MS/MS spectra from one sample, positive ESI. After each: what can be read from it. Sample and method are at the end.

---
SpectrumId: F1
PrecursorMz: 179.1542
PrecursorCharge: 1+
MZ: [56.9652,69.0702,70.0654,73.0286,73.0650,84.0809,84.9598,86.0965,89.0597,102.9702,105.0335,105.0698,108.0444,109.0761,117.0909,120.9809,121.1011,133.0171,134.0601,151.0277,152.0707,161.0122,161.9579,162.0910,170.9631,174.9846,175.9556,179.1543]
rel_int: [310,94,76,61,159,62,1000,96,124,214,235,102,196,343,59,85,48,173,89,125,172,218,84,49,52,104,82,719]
Ion formula C11H19N2+; adduct and structure open. A better scan would help confirm this. Some main peaks are unassigned, so the spectrum may be mixed. It comes off at 1.3 min.

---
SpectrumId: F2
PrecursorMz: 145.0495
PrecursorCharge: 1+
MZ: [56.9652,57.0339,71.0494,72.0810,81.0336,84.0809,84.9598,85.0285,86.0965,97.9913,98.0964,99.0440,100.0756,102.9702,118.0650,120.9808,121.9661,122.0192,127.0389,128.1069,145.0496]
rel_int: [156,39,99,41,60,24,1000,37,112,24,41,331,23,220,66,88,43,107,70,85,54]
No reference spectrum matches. Formula: undetermined. Neutral losses: CH2O2 to 99.0440. Fragments with one fitting formula: 127.0389 C6H7O3+, 99.0440 C5H7O2+, 81.0336 C5H5O+, 71.0494 C4H7O+. It comes off at 1.2 min.

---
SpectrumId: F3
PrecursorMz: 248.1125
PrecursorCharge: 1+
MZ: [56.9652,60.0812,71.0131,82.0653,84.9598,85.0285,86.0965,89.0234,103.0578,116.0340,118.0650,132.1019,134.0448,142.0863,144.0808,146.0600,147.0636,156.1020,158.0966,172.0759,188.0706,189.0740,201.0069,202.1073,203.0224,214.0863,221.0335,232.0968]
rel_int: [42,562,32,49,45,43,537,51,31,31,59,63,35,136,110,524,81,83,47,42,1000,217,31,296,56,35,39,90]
assignment: [null,"C3H10N+",null,"C5H8N+",null,"C4H5O2+","C5H12N+","C3H5O3+",null,null,"C8H8N+","C6H14NO2+",null,"C7H12NO2+",null,"C9H8NO+",null,"C8H14NO2+",null,null,null,null,null,"C9H16NO4+",null,null,null,null]
Likely formula C10H17NO6 ([M+H]+, ion C10H18NO6+). Class: Carboxylic acids and derivatives. It comes off at 1.3 min.
Possible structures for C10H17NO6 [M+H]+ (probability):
0.28 CCC(C)C(NC(=O)CC(O)C(=O)O)C(=O)O
0.03 CCC(C)C(NC(=O)C(O)CC(=O)O)C(=O)O (in silico)
0.69 something else

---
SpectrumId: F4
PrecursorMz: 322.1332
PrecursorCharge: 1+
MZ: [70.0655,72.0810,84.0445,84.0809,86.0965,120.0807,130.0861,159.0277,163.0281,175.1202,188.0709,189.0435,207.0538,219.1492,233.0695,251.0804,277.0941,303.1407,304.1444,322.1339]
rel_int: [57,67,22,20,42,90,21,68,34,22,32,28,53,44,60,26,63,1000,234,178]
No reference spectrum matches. Formula: undetermined. Fragments with one fitting formula: 120.0807 C8H10N+, 72.0810 C4H10N+, 70.0655 C4H8N+. It comes off at 1.2 min.

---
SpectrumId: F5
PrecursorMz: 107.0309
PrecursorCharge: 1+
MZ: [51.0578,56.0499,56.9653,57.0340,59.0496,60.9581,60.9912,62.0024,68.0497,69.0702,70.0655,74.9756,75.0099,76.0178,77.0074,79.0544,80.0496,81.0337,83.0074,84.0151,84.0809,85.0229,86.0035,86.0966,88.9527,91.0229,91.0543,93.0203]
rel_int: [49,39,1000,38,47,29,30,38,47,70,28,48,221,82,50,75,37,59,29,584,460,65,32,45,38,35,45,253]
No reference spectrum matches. Formula: undetermined. It comes off at 1.2 min.

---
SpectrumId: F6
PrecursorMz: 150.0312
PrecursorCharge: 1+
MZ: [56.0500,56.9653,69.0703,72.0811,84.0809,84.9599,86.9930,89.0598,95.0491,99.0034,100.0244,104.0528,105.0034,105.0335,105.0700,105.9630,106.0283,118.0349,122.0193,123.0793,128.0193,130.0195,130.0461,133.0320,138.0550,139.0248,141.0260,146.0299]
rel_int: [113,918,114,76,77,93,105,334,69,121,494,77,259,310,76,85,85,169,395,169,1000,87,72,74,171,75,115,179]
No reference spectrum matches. Formula: undetermined. Fragments with one fitting formula: 89.0598 C4H9O2+, 69.0703 C5H9+, 56.0500 C3H6N+. Possible markers: 89.0598 (polyethylene glycol unit). It comes off at 1.2 min.

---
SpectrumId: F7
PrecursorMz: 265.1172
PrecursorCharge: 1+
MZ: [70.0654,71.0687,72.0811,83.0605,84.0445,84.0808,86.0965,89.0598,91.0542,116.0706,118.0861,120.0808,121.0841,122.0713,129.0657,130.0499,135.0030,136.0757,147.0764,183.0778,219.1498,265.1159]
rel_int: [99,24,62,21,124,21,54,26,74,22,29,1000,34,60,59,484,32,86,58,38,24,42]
assignment: ["C4H8N+",null,"C4H10N+",null,"C4H6NO+",null,"C5H12N+",null,"C7H7+ benzyl/tropylium",null,null,"C8H10N+",null,null,"C5H9N2O2+","C5H8NO3+",null,"C8H10NO+","C5H11N2O3+",null,null,"C13H17N2O4+ precursor"]
Likely Phenylacetylglutamine, NC(=O)CCC(NC(=O)Cc1ccccc1)C(=O)O (C13H16N2O4, [M+H]+). Class: Carboxylic acids and derivatives. It comes off at 1.2 min.
Possible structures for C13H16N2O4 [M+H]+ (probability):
0.80 Phenylacetylglutamine, NC(=O)CCC(NC(=O)Cc1ccccc1)C(=O)O
0.20 something else

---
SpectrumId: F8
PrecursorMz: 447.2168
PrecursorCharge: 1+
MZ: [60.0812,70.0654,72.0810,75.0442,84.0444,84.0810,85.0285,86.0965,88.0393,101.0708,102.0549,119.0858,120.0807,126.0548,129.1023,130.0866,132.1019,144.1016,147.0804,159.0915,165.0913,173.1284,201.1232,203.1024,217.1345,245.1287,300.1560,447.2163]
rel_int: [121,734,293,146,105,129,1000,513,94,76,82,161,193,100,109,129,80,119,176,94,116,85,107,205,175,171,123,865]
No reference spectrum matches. Tentative formulas, best first: C20H35N2O7S+ 0.10. Fragments with one fitting formula: 173.1284 C8H17N2O2+, 165.0913 C10H13O2+, 159.0915 C10H11N2+, 132.1019 C6H14NO2+, 130.0866 C6H12NO2+, 129.1023 C6H13N2O+, 126.0548 C6H8NO2+, 120.0807 C8H10N+, 119.0858 C9H11+, 102.0549 C4H8NO2+, 101.0708 C4H9N2O+, 88.0393 C3H6NO2+, 86.0965 C5H12N+, 85.0285 C4H5O2+, 84.0810 C5H10N+, 84.0444 C4H6NO+, 75.0442 C3H7O2+, 72.0810 C4H10N+, 70.0654 C4H8N+, 60.0812 C3H10N+. Possible markers: 120.0807 (phenylalanine immonium), 86.0965 (leucine or isoleucine immonium), 85.0285 (the acylcarnitine marker). It comes off at 1.2 min.

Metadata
Organism or sample type: Homo sapiens
Mass spectrometer: Q Exactive
Study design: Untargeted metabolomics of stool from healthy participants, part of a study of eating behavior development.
Extract: ethanol-water (9:1)
Clinical group: healthy
Material: stool
Method: C18 RP-UHPLC, Q Exactive, positive mode
Title: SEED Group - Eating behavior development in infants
Tags: Metabolomics
Repository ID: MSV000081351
